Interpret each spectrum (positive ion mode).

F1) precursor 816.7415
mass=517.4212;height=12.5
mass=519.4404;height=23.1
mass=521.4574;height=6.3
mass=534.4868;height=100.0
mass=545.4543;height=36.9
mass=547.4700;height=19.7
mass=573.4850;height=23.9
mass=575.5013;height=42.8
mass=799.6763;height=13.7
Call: Tentative composition C52H98NO5+. RT 9.6 min.
Annotated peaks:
  m/z 575.5013 C37H67O4+
  m/z 573.4850 C37H65O4+
  m/z 547.4700 C35H63O4+
  m/z 545.4543 C35H61O4+
  m/z 534.4868 C34H64NO3+
  m/z 521.4574 C33H61O4+
  m/z 519.4404 C33H59O4+

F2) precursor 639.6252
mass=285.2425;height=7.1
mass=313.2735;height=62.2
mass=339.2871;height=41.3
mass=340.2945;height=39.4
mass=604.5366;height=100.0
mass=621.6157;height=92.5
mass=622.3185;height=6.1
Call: Composition C41H83O4+; not identified further. Class: Glycerolipids. RT 9.6 min.
Annotated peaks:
  m/z 621.6157 C41H81O3+ loss of H2O
  m/z 339.2871 C21H39O3+
  m/z 313.2735 C19H37O3+
  m/z 285.2425 C17H33O3+

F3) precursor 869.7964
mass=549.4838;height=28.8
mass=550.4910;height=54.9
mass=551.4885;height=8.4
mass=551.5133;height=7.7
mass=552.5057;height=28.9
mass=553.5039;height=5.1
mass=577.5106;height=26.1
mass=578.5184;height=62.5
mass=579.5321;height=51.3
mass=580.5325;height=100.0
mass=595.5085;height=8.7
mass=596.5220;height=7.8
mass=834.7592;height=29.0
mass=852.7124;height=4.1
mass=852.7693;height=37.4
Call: Precursor loses NH3 to 852.7693, H2O + NH3 to 834.7592. Formula: undetermined. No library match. RT 9.7 min.

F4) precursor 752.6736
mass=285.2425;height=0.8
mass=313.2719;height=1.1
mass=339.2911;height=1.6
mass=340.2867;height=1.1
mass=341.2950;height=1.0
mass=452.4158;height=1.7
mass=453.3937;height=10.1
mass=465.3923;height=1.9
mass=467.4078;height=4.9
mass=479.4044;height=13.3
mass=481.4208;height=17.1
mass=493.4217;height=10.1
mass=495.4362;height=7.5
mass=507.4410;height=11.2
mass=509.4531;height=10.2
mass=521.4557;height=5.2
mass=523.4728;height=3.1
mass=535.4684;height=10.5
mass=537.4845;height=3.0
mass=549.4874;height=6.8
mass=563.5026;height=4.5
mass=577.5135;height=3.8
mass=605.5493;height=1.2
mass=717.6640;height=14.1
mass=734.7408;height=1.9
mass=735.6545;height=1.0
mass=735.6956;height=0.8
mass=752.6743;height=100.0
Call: Composition C46H90NO6+; not identified further. Class: Glycerolipids. RT 9.7 min.
Annotated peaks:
  m/z 752.6743 precursor
  m/z 735.6545 C46H87O6+ loss of NH3
  m/z 717.6640 C46H87NO4+•
  m/z 605.5493 C39H73O4+
  m/z 563.5026 C36H67O4+
  m/z 549.4874 C35H65O4+
  m/z 537.4845 C34H65O4+
  m/z 535.4684 C34H63O4+
  m/z 523.4728 C33H63O4+
  m/z 521.4557 C33H61O4+
  m/z 509.4531 C32H61O4+
  m/z 507.4410 C32H59O4+
  m/z 493.4217 C31H57O4+
  m/z 467.4078 C29H55O4+
  m/z 465.3923 C29H53O4+
  m/z 453.3937 C28H53O4+
  m/z 340.2867 C20H38NO3+
  m/z 339.2911 C21H39O3+
  m/z 313.2719 C19H37O3+
  m/z 285.2425 C17H33O3+

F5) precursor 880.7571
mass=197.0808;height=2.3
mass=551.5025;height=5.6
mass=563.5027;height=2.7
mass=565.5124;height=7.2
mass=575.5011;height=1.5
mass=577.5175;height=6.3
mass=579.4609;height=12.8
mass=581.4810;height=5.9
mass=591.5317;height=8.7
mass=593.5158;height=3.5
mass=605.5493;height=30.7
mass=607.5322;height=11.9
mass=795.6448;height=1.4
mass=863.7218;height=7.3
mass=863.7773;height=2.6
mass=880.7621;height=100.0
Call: Tentative composition C53H102NO8+. RT 9.7 min.
Annotated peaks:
  m/z 880.7621 precursor
  m/z 607.5322 C38H71O5+
  m/z 605.5493 C39H73O4+
  m/z 593.5158 C37H69O5+
  m/z 591.5317 C38H71O4+
  m/z 581.4810 C35H65O6+
  m/z 579.4609 C35H63O6+
  m/z 577.5175 C37H69O4+
  m/z 575.5011 C37H67O4+
  m/z 563.5027 C36H67O4+
  m/z 551.5025 C35H67O4+
  m/z 197.0808 C10H13O4+

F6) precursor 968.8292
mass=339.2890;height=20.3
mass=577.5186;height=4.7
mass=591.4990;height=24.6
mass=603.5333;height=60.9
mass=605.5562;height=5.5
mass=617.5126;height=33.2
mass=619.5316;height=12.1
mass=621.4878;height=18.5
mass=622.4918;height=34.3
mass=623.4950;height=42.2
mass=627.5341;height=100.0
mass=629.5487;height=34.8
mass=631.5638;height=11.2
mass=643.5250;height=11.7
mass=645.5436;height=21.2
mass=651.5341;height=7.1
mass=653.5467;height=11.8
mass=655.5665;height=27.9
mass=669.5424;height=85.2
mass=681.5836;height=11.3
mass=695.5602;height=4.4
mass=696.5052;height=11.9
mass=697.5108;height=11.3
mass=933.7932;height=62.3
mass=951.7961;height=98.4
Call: Tentative composition C61H110NO7+. RT 9.8 min.
Annotated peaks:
  m/z 951.7961 C61H107O7+ loss of NH3
  m/z 933.7932 C61H105O6+ loss of H2O + NH3
  m/z 695.5602 C45H75O5+
  m/z 681.5836 C45H77O4+
  m/z 669.5424 C43H73O5+
  m/z 655.5665 C43H75O4+
  m/z 653.5467 C43H73O4+
  m/z 651.5341 C43H71O4+
  m/z 645.5436 C41H73O5+
  m/z 631.5638 C41H75O4+
  m/z 629.5487 C41H73O4+
  m/z 627.5341 C41H71O4+
  m/z 623.4950 C40H65NO4+•
  m/z 622.4918 C41H66O4+•
  m/z 619.5316 C39H71O5+
  m/z 617.5126 C39H69O5+
  m/z 603.5333 C39H71O4+
  m/z 591.4990 C37H67O5+
  m/z 577.5186 C37H69O4+
  m/z 339.2890 C21H39O3+

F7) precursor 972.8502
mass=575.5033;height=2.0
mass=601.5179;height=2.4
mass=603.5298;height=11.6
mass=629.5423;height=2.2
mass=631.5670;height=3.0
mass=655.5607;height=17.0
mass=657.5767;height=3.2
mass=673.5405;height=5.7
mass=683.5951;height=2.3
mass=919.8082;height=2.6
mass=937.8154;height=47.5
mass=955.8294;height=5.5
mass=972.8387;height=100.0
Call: Tentative composition C61H114NO7+. RT 9.8 min.
Annotated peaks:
  m/z 955.8294 C61H111O7+ loss of NH3
  m/z 937.8154 C61H109O6+ loss of H2O + NH3
  m/z 919.8082 C61H107O5+ loss of 2 H2O + NH3
  m/z 683.5951 C45H79O4+
  m/z 673.5405 C42H73O6+
  m/z 631.5670 C41H75O4+
  m/z 601.5179 C39H69O4+
  m/z 575.5033 C37H67O4+

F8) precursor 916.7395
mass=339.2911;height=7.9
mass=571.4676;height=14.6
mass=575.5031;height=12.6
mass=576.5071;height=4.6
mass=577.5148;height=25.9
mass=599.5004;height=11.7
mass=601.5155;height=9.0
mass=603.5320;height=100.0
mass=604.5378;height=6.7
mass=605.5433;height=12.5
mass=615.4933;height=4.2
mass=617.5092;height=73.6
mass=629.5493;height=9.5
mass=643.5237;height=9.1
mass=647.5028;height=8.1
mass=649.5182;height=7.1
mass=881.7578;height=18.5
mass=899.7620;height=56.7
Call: Composition C59H98NO6+; not identified further. A better scan would help confirm this. RT 9.8 min.

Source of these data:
Organism or sample type: Homo sapiens
Study design: Huh-7 (HuH-7 Lok) hepatoma cells with stable overexpression or shRNA knockdown of NAFLD-associated genes (GCKR, PPP1R3B, TM6SF2) were lipid-starved and loaded with oleic acid. Untargeted lipidomics compares each modified line with its vector or non-targeting control.
Time: 24 h
Method: positive mode QTOF lipidomics
Treatment: oleic acid 200 uM
Material: cultured hepatoma cells
Strain: HuH-7 Lok
Medium: delipidated serum DMEM
Genotype: PPP1R3B knockdown (shRNA 2640)
Dataset: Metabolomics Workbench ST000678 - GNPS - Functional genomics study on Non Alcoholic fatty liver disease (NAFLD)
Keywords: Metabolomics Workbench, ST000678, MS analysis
